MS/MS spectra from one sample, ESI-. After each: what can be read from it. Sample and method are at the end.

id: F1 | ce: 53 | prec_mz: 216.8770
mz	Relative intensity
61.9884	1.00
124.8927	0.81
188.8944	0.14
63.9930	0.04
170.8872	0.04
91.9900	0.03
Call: Likely inorganic or metal-containing ion. (p = 0.80). Retention time: 27.7 min.

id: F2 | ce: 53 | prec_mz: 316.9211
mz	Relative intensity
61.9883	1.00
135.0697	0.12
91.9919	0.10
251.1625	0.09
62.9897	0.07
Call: Tentative composition C7H8ClO6P2S-. This scan alone may not settle the call. Much of the strong signal is not assigned to this ion. Retention time: 28.0 min.

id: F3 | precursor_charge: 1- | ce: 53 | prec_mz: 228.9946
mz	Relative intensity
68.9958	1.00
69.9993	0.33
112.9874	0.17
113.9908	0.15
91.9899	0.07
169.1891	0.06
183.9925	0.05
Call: Composition C4H3F6O4-; not identified further. This scan alone may not settle the call. (p = 0.97). Retention time: 27.6 min.
Peak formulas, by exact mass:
68.9958 CF3-

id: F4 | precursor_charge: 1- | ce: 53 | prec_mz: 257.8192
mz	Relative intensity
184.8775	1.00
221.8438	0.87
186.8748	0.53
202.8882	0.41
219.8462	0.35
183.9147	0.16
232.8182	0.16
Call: Likely inorganic or metal-containing ion. (p = 0.80). Retention time: 27.8 min.

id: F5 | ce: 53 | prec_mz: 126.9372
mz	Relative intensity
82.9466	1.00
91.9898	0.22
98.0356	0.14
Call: Likely inorganic or metal-containing ion. This scan alone may not settle the call. (p = 0.78). Retention time: 27.8 min.

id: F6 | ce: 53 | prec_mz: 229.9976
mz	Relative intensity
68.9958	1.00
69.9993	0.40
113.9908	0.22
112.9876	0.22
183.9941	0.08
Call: Tentative composition C4H3F6O4-. What was isolated is the M+1 isotope of that ion. (p = 0.90). Retention time: 28.0 min.

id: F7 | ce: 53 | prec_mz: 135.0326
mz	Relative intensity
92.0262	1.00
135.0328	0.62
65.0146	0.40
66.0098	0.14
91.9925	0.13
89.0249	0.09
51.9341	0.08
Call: Neutral losses: HNCO to 92.0262. No confident formula. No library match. Retention time: 27.7 min.

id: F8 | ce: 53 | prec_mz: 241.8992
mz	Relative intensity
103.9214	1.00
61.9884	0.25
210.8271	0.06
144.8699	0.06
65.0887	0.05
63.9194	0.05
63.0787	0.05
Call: Likely inorganic or metal-containing ion. This scan alone may not settle the call. (p = 0.78). Retention time: 28.1 min.

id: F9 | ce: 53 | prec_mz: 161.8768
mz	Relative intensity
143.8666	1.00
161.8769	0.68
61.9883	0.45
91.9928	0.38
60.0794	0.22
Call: Likely inorganic or metal-containing ion. This scan alone may not settle the call. (p = 0.78). Retention time: 27.7 min.

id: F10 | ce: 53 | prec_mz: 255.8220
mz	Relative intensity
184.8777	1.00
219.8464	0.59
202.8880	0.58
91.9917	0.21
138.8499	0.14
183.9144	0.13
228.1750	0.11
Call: Likely inorganic or metal-containing ion. (p = 0.80). Retention time: 27.8 min.

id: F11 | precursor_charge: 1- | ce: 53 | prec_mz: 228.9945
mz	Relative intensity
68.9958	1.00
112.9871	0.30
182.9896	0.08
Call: Tentative composition C4H3F6O4-. (p = 0.84). Retention time: 27.9 min.
Peak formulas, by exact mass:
182.9896 C3HF6O2- loss of CH2O2
68.9958 CF3-

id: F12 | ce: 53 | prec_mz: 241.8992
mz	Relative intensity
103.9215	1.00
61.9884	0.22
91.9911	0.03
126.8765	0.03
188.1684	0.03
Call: Likely inorganic or metal-containing ion. This scan alone may not settle the call. (p = 0.78). Retention time: 27.7 min.

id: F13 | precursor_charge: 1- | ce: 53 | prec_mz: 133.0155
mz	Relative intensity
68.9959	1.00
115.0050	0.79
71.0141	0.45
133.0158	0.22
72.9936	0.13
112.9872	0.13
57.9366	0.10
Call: Tentative composition C5HN4O-. This scan alone may not settle the call. The spectrum may be mixed. Retention time: 27.9 min.

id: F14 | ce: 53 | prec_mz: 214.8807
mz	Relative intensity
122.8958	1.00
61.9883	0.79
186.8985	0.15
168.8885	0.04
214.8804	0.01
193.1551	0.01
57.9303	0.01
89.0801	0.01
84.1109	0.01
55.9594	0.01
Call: Likely inorganic or metal-containing ion. (p = 0.80). Retention time: 27.9 min.

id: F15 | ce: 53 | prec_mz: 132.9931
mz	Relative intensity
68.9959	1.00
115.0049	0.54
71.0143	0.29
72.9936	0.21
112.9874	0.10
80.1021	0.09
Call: Fragments with one fitting formula: 71.0143 C3H3O2-. No confident formula. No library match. The spectrum may be mixed. Retention time: 27.9 min.

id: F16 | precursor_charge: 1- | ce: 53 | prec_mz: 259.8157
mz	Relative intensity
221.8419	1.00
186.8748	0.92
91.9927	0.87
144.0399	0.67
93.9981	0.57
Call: Likely inorganic or metal-containing ion. This scan alone may not settle the call. (p = 0.78). Retention time: 28.0 min.

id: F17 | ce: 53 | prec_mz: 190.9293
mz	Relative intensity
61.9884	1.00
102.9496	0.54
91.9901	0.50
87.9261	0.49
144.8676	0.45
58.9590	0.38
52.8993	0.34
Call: Likely inorganic or metal-containing ion. (p = 0.80). Retention time: 27.7 min.

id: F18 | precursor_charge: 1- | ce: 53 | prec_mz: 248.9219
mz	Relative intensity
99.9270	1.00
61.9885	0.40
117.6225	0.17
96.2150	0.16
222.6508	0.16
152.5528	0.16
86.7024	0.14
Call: Likely inorganic or metal-containing ion. This scan alone may not settle the call. (p = 0.78). Retention time: 27.8 min.

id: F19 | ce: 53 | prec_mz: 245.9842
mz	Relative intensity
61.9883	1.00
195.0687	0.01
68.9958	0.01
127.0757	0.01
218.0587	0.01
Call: Formula candidates: C4H9NO7PS- 0.25. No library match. Retention time: 28.0 min.

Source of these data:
Organism or sample type: Mus musculus
Acquired on: Thermo Q Exactive Orbitrap
Run details: material: duodenum intestinal content; treatment: intracerebroventricular leptin; dose: 3 µg per mouse; time: 4 h after injection; sample source: Intestinal content; chromatography: HILIC; Merck SeQuant ZIC-HILIC (150 x 2.1 mm, 5 µm)
Title: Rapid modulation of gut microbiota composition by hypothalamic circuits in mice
